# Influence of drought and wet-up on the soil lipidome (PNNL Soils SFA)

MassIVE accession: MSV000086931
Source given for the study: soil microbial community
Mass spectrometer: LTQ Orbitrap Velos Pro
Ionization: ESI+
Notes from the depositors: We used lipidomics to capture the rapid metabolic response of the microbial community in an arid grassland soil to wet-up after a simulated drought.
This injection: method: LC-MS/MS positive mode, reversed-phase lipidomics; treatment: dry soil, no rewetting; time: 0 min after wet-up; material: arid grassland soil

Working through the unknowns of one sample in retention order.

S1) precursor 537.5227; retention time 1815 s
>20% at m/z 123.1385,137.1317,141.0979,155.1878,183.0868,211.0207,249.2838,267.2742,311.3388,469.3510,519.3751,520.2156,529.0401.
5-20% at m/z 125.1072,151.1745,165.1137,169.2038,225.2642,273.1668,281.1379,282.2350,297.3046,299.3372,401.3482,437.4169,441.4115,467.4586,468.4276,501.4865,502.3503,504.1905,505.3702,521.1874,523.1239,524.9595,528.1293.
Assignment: Low-mass fragments fit 137.1317 C10H17+, 125.1072 C7H13N2+.

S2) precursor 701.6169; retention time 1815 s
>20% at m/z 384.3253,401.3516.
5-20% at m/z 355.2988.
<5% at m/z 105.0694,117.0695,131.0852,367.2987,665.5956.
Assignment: [M+H]+ of C44H80N2O4; a weak lead is CCCCCCC(O)CCCCCCCCCCC(=O)NCc1cccc(CNC(=O)CCCCCCCCCCC(O)CCCCCC)c1 or something close to it. (p = 0.53).
Possible structures for C44H80N2O4 [M+H]+ (probability): CCCCCCC(O)CCCCCCCCCCC(=O)NCc1cccc(CNC(=O)CCCCCCCCCCC(O)CCCCCC)c1: 0.53; something else: 0.47
Peaks: 355.2988 C25H39O+; 384.3253 C26H42NO+; 401.3516 C26H45N2O+

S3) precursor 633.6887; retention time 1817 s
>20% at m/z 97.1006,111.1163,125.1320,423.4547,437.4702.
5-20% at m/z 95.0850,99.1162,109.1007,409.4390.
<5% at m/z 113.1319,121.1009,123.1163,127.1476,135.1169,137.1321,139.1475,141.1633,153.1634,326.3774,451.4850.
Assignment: Likely formula C44H88O ([M+H]+, ion C44H89O+). (p = 0.86).
Possible structures for C44H88O [M+H]+ (probability): 2-dotetracontyloxirane, CCCCCCCCCCCCCCCCCCCCCCCCCCCCCCCCCCCCCCCCCCC1CO1: 0.04; tetratetracontan-22-one, CCCCCCCCCCCCCCCCCCCCCCC(=O)CCCCCCCCCCCCCCCCCCCCC: 0.04; something else: 0.92
Peaks: 95.0850 C7H11+; 97.1006 C7H13+; 99.1162 C7H15+; 109.1007 C8H13+; 111.1163 C8H15+; 125.1320 C9H17+; 139.1475 C10H19+; 409.4390 C28H57O+; 423.4547 C29H59O+; 437.4702 C30H61O+

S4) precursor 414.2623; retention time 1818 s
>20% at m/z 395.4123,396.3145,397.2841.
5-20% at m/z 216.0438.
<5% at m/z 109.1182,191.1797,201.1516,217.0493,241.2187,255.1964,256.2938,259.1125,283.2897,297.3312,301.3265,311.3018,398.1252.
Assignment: Best ion formula, uncertain: C25H36NO4+. A better scan would help confirm this. Much of the strong signal is not assigned to this ion.

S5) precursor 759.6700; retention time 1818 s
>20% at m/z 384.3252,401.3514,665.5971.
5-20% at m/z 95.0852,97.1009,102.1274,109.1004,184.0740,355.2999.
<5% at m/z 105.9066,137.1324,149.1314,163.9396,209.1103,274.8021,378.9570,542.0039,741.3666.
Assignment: Low-mass fragments fit 109.1004 C8H13+, 102.1274 C6H16N+, 97.1009 C7H13+, 95.0852 C7H11+. Candidate ion formulas, none certain: C51H87N2O2+, score 0.12.

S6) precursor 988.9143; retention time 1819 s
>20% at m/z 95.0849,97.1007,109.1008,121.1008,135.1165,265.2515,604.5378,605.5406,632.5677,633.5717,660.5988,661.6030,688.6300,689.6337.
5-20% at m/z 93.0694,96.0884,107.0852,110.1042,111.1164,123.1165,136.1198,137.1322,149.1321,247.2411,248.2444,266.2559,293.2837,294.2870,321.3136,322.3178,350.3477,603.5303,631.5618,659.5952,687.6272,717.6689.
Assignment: Composition C63H120NO6+; not identified further. What was isolated is the M+2 isotope of that ion.

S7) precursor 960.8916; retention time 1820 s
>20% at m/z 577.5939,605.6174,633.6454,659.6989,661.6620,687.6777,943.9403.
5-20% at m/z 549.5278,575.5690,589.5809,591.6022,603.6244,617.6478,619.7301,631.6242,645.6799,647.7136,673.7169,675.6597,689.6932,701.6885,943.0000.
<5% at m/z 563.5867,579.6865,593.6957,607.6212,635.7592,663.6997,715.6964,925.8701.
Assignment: Best ion formula, uncertain: C61H118NO6+.

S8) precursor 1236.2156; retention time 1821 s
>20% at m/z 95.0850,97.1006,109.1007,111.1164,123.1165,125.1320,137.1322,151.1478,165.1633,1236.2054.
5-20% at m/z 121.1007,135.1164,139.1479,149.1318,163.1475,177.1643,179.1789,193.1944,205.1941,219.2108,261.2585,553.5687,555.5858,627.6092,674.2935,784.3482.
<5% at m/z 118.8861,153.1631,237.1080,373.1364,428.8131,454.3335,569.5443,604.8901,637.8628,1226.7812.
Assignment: Low-mass fragments fit 165.1633 C12H21+, 163.1475 C12H19+, 151.1478 C11H19+, 149.1318 C11H17+, 139.1479 C10H19+, 137.1322 C10H17+, 135.1164 C10H15+, 125.1320 C9H17+, 123.1165 C9H15+, 121.1007 C9H13+, 111.1164 C8H15+, 109.1007 C8H13+, 97.1006 C7H13+, 95.0850 C7H11+.

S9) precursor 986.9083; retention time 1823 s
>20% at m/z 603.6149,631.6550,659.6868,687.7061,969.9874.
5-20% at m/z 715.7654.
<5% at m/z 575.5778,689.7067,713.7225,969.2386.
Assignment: Best ion formula, uncertain: C63H120NO6+.

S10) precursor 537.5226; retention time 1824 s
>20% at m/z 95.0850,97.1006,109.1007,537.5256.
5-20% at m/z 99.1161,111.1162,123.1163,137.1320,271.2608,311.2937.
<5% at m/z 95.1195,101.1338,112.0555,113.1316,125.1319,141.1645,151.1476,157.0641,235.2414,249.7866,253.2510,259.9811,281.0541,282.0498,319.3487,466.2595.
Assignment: Candidate ion formulas, none certain: C35H69O3+, score 0.79. Top candidate: [M+H]+ of C35H68O3. If C35H69O3+: assigned ions: 311.2937 C20H39O2+, 253.2510 C17H33O+, 235.2414 C17H31+, 151.1476 C11H19+, 137.1320 C10H17+, 125.1319 C9H17+, 123.1163 C9H15+, 113.1316 C8H17+, 111.1162 C8H15+, 109.1007 C8H13+, 99.1161 C7H15+, 97.1006 C7H13+, 95.0850 C7H11+.

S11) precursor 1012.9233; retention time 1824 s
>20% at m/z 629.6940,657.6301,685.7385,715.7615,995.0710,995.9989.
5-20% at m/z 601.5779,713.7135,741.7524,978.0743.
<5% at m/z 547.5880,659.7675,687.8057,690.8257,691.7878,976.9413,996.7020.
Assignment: Best ion formula, uncertain: C65H122NO6+.

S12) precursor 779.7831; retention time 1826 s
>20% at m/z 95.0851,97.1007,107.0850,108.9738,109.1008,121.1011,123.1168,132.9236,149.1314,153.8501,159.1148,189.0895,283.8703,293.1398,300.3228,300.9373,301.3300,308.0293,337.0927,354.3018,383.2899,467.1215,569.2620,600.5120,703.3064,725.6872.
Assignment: Best ion formula, uncertain: C51H103O4+. A better scan would help confirm this.

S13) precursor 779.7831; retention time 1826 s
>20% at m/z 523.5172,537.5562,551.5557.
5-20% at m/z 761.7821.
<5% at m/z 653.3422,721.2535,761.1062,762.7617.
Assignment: Best ion formula, uncertain: C51H103O4+. A better scan would help confirm this.

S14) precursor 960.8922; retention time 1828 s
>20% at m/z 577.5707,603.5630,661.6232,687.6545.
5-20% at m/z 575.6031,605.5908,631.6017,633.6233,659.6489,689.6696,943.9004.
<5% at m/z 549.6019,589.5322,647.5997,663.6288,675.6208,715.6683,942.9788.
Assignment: Best ion formula, uncertain: C61H118NO6+.

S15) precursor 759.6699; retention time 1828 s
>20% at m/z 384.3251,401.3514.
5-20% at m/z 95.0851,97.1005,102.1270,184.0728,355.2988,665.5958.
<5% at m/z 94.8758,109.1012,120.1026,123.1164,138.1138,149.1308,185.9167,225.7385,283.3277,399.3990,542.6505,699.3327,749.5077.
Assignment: Low-mass fragments fit 102.1270 C6H16N+, 97.1005 C7H13+, 95.0851 C7H11+. Candidate ion formulas, none certain: C44H92N2O5P+, score 0.15.

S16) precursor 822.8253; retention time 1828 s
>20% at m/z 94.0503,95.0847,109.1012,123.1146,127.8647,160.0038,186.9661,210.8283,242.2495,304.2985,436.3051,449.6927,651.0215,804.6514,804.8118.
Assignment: Best ion formula, uncertain: C53H108NO4+.
